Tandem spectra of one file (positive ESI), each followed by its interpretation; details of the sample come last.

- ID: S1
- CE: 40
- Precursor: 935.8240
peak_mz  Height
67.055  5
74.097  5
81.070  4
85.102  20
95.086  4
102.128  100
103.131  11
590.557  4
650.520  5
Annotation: Ion formula probably C61H108NO5+. The selected precursor is its M+1 isotope peak. The spectrum may be mixed. Retention 983 s.

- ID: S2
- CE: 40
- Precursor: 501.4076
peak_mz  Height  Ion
59.061  5  C2H7N2+
60.082  5  C3H10N+
88.113  100  C5H14N+
102.128  59  C6H16N+
Annotation: Ion formula probably C24H57N2O8+. This ion alone may not settle the call. Retention 989 s.

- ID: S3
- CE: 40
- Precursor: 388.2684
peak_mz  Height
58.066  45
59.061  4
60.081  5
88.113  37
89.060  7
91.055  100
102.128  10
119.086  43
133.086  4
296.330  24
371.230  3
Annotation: Formula candidates: C20H38NO6+ 0.79. Assuming C20H38NO6+: fragments: 133.086 C6H13O3+, 119.086 C9H11+, 102.128 C6H16N+, 91.055 C7H7+, 89.060 C4H9O2+, 88.113 C5H14N+, 60.081 C3H10N+, 58.066 C3H8N+. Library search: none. The spectrum may be mixed. Retention 989 s.

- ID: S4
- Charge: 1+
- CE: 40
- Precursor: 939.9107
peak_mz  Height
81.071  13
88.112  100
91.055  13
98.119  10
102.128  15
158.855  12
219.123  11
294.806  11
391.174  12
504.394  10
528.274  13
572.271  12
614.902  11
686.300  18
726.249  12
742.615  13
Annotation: Fragments with one fitting formula: 102.128 C6H16N+, 91.055 C7H7+, 88.112 C5H14N+, 81.071 C6H9+. Formula: undetermined. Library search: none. Retention 991 s.

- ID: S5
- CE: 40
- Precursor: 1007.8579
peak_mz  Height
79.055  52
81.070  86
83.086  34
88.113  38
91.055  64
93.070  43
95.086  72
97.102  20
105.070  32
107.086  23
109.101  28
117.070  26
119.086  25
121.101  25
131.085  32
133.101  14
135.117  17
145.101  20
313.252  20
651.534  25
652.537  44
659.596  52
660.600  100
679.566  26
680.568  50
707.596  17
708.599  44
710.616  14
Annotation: Fragments with one fitting formula: 145.101 C11H13+, 135.117 C10H15+, 133.101 C10H13+, 131.085 C10H11+, 121.101 C9H13+, 119.086 C9H11+, 117.070 C9H9+, 109.101 C8H13+, 107.086 C8H11+, 105.070 C8H9+, 97.102 C7H13+, 95.086 C7H11+, 93.070 C7H9+, 91.055 C7H7+, 88.113 C5H14N+, 83.086 C6H11+, 81.070 C6H9+, 79.055 C6H7+. Commonly read as 91.055 (benzyl or tropylium), though other structures fit. Formula: undetermined. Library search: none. The spectrum may be mixed. Retention 993 s.

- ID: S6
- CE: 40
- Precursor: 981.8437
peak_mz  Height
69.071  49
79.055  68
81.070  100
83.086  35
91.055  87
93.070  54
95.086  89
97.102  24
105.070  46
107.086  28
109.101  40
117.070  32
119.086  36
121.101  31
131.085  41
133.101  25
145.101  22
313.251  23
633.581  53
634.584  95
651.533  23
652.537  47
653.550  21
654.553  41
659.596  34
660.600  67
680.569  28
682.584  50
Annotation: Fragments with one fitting formula: 145.101 C11H13+, 133.101 C10H13+, 131.085 C10H11+, 121.101 C9H13+, 119.086 C9H11+, 117.070 C9H9+, 109.101 C8H13+, 107.086 C8H11+, 105.070 C8H9+, 97.102 C7H13+, 95.086 C7H11+, 93.070 C7H9+, 91.055 C7H7+, 83.086 C6H11+, 81.070 C6H9+, 79.055 C6H7+, 69.071 C5H9+. Commonly read as 91.055 (benzyl or tropylium), though other structures fit. Formula: undetermined. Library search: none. The spectrum may be mixed. Retention 994 s.

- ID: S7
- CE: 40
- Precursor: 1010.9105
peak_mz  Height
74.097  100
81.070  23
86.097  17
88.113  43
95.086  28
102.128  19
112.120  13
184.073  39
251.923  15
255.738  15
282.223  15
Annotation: Fragments with one fitting formula: 102.128 C6H16N+, 95.086 C7H11+, 88.113 C5H14N+, 86.097 C5H12N+, 81.070 C6H9+, 74.097 C4H12N+. Formula: undetermined. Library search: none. Retention 996 s.

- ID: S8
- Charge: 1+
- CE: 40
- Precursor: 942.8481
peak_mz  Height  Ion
67.055  76  C5H7+
69.071  32  C5H9+
71.086  14  C5H11+
79.055  33  C6H7+
81.070  81  C6H9+
83.086  24  C6H11+
85.102  8  C6H13+
91.055  25  C7H7+
93.070  31  C7H9+
95.086  64  C7H11+
97.102  18  C7H13+
105.070  11  C8H9+
107.086  21  C8H11+
109.101  28  C8H13+
121.101  20  C9H13+
133.101  8  C10H13+
263.237  8  C18H31O+
593.551  7  C38H73O4+
599.504  44  C39H67O4+
601.519  21  C39H69O4+
615.533  18  C40H71O4+
619.562  21
627.532  24
629.547  22
641.554  8  C42H73O4+
643.566  43  C42H75O4+
645.582  100  C42H77O4+
647.596  10  C42H79O4+
Annotation: Likely formula C60H108O6 ([M+NH4]+, ion C60H112NO6+). Retention 997 s.

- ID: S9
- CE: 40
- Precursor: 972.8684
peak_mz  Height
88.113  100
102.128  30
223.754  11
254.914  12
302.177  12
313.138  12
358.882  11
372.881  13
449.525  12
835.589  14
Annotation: Fragments with one fitting formula: 102.128 C6H16N+, 88.113 C5H14N+. Formula: undetermined. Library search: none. The spectrum may be mixed. Retention 1001 s.

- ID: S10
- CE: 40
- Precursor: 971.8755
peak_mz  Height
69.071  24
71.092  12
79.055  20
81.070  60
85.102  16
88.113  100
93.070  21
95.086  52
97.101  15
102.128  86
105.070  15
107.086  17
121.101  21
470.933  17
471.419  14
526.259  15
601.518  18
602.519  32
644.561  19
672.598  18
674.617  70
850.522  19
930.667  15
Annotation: Fragments with one fitting formula: 121.101 C9H13+, 107.086 C8H11+, 105.070 C8H9+, 102.128 C6H16N+, 97.101 C7H13+, 95.086 C7H11+, 93.070 C7H9+, 88.113 C5H14N+, 85.102 C6H13+, 81.070 C6H9+, 79.055 C6H7+, 69.071 C5H9+. Formula: undetermined. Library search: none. Retention 1002 s.

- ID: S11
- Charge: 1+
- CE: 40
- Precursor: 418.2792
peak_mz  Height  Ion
60.082  29  C3H10N+
74.097  7  C4H12N+
88.113  100  C5H14N+
102.128  31  C6H16N+
131.995  5
232.225  5
276.957  6
Annotation: Ion formula probably C21H40NO7+. Retention 1002 s.

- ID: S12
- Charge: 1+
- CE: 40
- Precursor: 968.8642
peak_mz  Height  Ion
67.055  77  C5H7+
68.889  50
68.892  46
69.071  33  C5H9+
74.097  29
79.055  37  C6H7+
81.071  87  C6H9+
83.086  25  C6H11+
88.113  52
91.055  80  C7H7+
91.945  25
93.070  30  C7H9+
95.086  85  C7H11+
105.070  27  C8H9+
109.102  29  C8H13+
119.086  33  C9H11+
131.086  28  C10H11+
133.100  35
188.080  28
195.885  29
203.179  22  C15H23+
217.932  24
350.873  23
363.144  23
621.577  59
625.518  42  C41H69O4+
647.598  100  C42H79O4+
742.191  31
Annotation: Ion formula probably C62H114NO6+. Retention 1004 s.

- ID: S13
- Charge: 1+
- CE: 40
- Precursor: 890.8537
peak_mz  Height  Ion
67.055  14  C5H7+
69.071  6  C5H9+
71.086  40  C5H11+
81.070  12  C6H9+
85.102  31  C6H13+
88.113  3
93.070  5  C7H9+
95.086  12  C7H11+
109.102  6  C8H13+
245.102  3
561.523  9  C37H69O3+
575.503  13
589.554  17  C39H73O3+
591.570  6  C39H75O3+
593.585  100  C39H77O3+
603.535  6
617.586  48  C41H77O3+
631.562  5
Annotation: Ion formula probably C57H112NO5+. Retention 1023 s.

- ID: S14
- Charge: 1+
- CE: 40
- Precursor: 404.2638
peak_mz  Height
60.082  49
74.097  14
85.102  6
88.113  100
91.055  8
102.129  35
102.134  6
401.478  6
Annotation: Formula candidates: C20H38NO7+ 0.84. Assuming C20H38NO7+: peaks explained: 102.129 C6H16N+, 91.055 C7H7+, 88.113 C5H14N+, 85.102 C6H13+, 74.097 C4H12N+, 60.082 C3H10N+. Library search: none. Retention 1024 s.

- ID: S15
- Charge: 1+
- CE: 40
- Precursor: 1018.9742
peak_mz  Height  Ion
74.097  7
85.102  17  C6H13+
88.113  4
102.128  100
Annotation: Ion formula probably C65H128NO6+. Retention 1028 s.

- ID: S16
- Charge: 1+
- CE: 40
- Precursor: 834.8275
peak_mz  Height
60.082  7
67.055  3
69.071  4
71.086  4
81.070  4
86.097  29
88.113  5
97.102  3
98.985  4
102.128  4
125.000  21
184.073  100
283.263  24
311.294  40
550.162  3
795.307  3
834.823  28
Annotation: Fragments with one fitting formula: 88.113 C5H14N+, 86.097 C5H12N+, 60.082 C3H10N+. Formula: undetermined. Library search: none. Retention 1028 s.

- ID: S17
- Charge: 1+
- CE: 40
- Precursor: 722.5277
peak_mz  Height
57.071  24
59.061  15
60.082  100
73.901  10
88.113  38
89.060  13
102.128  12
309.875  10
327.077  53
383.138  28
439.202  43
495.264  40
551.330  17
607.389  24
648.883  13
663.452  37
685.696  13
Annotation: Fragments with one fitting formula: 102.128 C6H16N+, 89.060 C4H9O2+, 88.113 C5H14N+, 60.082 C3H10N+, 59.061 C2H7N2+, 57.071 C4H9+. Formula: undetermined. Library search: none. Retention 1032 s.

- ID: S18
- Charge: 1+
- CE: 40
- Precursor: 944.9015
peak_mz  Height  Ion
67.055  9  C5H7+
69.070  15  C5H9+
71.086  37  C5H11+
81.070  17  C6H9+
83.086  16  C6H11+
85.102  23  C6H13+
88.113  20
93.070  7  C7H9+
95.086  15  C7H11+
97.102  8  C7H13+
109.101  7  C8H13+
111.118  6  C8H15+
139.992  5
227.147  8
234.819  6
308.853  6
322.893  6
432.896  7
601.516  11
617.584  26
629.550  13
645.620  34  C43H81O3+
647.634  100  C43H83O3+
671.628  11
678.543  8
Annotation: Ion formula probably C61H118NO5+. Retention 1036 s.

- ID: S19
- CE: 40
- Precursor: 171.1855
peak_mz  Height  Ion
55.055  12  C4H7+
72.045  31
72.081  7  C4H10N+
83.086  9  C6H11+
89.071  28
100.112  100  C6H14N+
111.080  3
128.143  5  C8H18N+
171.185  5  C10H23N2+ precursor
Annotation: Likely formula C10H22N2 ([M+H]+, ion C10H23N2+). The spectrum may be mixed. Retention 1046 s.

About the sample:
Sample origin: Mus musculus
Instrument: Thermo Q Exactive Plus Orbitrap
This injection: time: 2 weeks post-surgery; material: heart; method: positive ion mode, reversed phase C18; treatment: sham surgery (control); genotype: Fgf21 floxed control (wild type); surgery: Sham
Study: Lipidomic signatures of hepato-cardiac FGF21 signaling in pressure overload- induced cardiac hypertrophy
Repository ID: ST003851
